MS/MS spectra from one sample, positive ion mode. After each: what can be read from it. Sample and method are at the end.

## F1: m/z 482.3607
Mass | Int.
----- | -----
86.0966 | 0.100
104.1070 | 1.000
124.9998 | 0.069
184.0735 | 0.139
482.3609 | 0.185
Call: Assigned ions: 184.0735 C5H15NO4P+, 104.1070 C5H14NO+. Likely the lipid LPC O-16:0 (C24H52NO6P, [M+H]+). Observed at 627 s.

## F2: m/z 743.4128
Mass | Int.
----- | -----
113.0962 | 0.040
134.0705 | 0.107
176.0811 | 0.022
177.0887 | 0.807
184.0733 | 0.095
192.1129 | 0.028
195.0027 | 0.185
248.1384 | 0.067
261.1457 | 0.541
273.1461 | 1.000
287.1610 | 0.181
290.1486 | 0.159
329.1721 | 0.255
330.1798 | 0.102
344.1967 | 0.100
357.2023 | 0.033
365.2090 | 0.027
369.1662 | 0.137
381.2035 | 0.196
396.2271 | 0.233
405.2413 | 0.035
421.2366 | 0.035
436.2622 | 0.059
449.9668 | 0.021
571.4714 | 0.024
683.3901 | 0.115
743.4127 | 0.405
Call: Mass differences fit C2H4O2 to 683.3901. Formula candidates: C43H60NaO9+, score 0.19. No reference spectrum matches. Observed at 634 s.

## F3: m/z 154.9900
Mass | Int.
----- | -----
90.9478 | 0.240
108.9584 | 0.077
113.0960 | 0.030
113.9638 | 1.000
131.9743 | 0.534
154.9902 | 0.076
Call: Likely inorganic or metal-containing ion. Observed at 624 s.

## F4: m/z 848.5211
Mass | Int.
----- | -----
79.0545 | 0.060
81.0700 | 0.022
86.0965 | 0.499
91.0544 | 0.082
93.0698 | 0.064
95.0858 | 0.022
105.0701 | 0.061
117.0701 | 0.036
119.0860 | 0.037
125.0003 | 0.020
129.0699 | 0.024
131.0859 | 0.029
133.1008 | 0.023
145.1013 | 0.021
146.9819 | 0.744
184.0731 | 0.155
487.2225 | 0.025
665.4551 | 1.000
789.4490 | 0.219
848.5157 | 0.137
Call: Mass differences fit C3H9N to 789.4490. Peaks explained: 146.9819 C2H5NaO4P+, 86.0965 C5H12N+. Ion C48H76NNaO8P+, likely [M+Na]+ of C48H76NO8P; structure open. Class: Glycerophospholipids. Observed at 638 s.

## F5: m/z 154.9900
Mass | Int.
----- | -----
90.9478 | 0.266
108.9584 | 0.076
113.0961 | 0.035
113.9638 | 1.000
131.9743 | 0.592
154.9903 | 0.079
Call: Likely inorganic or metal-containing ion. Observed at 635 s.

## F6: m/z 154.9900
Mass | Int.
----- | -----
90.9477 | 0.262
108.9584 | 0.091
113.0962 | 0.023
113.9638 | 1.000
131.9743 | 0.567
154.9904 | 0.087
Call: Likely inorganic or metal-containing ion. Observed at 630 s.

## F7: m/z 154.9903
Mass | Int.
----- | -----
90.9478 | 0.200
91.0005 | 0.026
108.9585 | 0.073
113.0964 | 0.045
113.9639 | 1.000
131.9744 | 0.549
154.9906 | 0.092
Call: Likely inorganic or metal-containing ion. Observed at 645 s.

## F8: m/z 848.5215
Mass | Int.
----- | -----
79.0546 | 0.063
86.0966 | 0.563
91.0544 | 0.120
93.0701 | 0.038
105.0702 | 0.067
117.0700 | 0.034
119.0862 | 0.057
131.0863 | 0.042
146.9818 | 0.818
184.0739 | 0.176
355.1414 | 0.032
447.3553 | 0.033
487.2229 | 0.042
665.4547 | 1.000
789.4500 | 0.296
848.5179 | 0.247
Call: Mass differences fit C3H9N to 789.4500. Ion C48H76NNaO8P+, likely [M+Na]+ of C48H76NO8P; structure open. Class: Glycerophospholipids. Observed at 651 s.

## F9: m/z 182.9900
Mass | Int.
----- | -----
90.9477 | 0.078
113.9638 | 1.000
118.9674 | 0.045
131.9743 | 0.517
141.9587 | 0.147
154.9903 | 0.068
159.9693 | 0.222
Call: Likely inorganic or metal-containing ion. Observed at 632 s.

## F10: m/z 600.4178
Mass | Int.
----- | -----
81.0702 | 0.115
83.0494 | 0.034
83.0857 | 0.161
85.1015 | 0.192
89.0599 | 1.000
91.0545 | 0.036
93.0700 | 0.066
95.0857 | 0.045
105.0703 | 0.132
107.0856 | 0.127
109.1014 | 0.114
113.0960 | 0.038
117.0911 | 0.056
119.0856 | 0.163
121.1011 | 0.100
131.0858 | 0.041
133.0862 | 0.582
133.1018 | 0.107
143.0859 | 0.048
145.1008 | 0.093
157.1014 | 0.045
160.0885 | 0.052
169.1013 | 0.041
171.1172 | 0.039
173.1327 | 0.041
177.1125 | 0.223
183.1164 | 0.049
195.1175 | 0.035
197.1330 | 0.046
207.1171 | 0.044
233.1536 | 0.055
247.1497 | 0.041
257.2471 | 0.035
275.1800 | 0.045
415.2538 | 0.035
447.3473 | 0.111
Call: Fragments with one fitting formula: 133.0862 C6H13O3+, 89.0599 C4H9O2+, 85.1015 C6H13+. Commonly read as 133.0862 (polyethylene glycol unit), 89.0599 (polyethylene glycol unit), though other structures fit. No formula scored well. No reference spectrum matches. Observed at 649 s.

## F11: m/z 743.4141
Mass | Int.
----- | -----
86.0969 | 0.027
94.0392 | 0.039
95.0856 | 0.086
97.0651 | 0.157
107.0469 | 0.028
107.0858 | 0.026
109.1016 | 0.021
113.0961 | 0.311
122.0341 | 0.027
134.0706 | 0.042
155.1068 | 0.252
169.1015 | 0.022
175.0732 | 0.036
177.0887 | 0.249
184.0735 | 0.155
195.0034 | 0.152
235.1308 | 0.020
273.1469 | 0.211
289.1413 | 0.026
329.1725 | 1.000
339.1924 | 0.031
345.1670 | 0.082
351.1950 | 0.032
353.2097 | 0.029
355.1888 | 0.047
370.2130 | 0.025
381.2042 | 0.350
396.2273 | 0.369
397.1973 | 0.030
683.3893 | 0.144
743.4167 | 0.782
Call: Fragments with one fitting formula: 155.1068 C9H15O2+, 113.0961 C7H13O+, 97.0651 C6H9O+. No formula scored well. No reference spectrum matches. Observed at 647 s.

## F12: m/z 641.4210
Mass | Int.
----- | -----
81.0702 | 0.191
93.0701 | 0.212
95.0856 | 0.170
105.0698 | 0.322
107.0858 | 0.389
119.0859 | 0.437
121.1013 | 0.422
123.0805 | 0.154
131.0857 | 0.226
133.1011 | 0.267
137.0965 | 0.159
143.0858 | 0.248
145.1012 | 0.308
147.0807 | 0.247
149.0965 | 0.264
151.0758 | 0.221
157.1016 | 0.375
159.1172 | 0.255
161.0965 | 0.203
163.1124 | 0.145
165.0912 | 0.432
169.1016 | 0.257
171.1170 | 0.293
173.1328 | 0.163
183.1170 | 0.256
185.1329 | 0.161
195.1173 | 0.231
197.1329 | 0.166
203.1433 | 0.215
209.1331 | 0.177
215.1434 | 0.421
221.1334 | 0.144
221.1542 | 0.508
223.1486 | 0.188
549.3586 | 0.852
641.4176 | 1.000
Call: Fragments: 549.3586 C35H49O5+, 221.1542 C14H21O2+, 165.0912 C10H13O2+, 119.0859 C9H11+. The ion is C42H57O5+. Class: Prenol lipids. Observed at 646 s.
Ranked candidates for C42H58O6 [M+H-H2O]+: Fucoxanthin, CC(=O)OC1CC(C)(C)C(=C=CC(C)=CC=CC(C)=CC=CC=C(C)C=CC=C(C)C(=O)CC23OC2(C)CC(O)CC3(C)C)C(C)(O)C1 (23%); something else (77%)

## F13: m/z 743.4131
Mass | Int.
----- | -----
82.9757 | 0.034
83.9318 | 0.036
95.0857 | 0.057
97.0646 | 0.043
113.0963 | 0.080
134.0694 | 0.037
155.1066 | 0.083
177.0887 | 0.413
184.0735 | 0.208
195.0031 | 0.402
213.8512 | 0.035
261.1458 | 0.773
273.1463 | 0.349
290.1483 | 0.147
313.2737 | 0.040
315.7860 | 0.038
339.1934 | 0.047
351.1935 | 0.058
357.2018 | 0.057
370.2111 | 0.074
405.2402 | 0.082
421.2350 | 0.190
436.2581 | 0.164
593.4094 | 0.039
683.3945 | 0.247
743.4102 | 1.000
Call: Mass differences fit C2H4O2 to 683.3945. Fragments with one fitting formula: 155.1066 C9H15O2+, 113.0963 C7H13O+, 95.0857 C7H11+. No formula scored well. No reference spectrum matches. Observed at 629 s.

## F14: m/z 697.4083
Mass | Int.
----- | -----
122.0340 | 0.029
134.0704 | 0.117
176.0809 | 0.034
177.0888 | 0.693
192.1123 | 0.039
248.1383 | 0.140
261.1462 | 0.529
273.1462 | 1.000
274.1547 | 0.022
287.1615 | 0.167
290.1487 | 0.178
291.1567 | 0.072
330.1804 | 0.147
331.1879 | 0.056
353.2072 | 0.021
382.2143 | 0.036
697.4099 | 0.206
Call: Formula candidates: C42H58NaO7+, score 0.12. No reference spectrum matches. Observed at 654 s.

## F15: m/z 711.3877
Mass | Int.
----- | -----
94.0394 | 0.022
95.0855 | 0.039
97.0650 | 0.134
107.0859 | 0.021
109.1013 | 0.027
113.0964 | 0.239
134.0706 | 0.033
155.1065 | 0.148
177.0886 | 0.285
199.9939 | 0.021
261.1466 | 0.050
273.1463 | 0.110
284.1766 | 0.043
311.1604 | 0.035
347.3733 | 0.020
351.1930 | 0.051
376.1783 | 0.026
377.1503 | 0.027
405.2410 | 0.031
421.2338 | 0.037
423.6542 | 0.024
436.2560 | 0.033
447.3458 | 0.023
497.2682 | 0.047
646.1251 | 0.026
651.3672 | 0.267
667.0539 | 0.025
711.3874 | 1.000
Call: Mass differences fit C2H4O2 to 651.3672. Fragments with one fitting formula: 155.1065 C9H15O2+, 113.0964 C7H13O+, 97.0650 C6H9O+. No formula scored well. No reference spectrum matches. Observed at 641 s.

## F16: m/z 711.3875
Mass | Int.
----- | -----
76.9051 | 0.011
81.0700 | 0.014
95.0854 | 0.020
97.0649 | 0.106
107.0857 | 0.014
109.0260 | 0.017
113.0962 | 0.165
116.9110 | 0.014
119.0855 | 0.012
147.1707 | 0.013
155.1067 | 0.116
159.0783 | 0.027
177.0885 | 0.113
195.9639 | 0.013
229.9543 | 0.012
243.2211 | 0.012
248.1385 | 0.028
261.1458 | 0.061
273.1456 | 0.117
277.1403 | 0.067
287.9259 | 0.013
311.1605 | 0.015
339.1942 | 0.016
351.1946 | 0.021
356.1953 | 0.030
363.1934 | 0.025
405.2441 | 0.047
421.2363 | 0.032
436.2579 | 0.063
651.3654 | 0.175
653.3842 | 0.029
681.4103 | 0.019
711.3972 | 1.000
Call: Mass differences fit C2H4O2 to 651.3654. Fragments with one fitting formula: 155.1067 C9H15O2+, 113.0962 C7H13O+, 97.0649 C6H9O+. Formula candidates: C42H56NaO8+, score 0.11. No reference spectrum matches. Observed at 650 s.

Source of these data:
Source given for the study: environmental samples
Mass spectrometer: Q Exactive
Sample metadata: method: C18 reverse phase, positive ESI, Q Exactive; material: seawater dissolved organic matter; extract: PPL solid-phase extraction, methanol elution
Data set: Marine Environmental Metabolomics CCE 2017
